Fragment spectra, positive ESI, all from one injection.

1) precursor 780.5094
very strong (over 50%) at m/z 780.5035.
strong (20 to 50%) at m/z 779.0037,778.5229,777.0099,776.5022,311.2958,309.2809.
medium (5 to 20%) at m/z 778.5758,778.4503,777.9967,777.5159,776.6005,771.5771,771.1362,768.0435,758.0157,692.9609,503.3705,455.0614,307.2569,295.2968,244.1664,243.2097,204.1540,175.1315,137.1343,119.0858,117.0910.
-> Small ions: 119.0858 C9H11+, 117.0910 C6H13O2+. tR 517 s.

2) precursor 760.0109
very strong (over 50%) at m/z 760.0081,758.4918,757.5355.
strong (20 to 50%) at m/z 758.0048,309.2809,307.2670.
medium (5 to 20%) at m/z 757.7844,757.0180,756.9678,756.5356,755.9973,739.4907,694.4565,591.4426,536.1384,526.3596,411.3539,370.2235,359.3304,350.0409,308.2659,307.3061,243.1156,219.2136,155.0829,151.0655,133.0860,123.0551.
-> Small ions: 133.0860 C6H13O3+, 123.0551 C6H7N2O+. tR 531 s.

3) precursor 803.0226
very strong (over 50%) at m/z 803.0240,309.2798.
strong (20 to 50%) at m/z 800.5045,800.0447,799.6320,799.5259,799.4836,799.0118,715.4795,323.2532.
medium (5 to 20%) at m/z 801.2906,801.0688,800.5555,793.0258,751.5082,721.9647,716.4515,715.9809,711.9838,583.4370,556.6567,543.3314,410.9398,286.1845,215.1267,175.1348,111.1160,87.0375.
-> Small ions: 111.1160 C8H15+. tR 535 s.

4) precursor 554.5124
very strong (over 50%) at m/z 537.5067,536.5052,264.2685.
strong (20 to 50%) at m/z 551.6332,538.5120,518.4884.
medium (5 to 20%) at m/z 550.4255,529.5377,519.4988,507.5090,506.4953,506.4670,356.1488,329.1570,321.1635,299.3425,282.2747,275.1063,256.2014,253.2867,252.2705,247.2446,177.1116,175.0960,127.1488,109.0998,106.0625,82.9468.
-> Ion C34H68NO4+, likely [M+H]+ of C34H67NO4; structure open. tR 560 s.
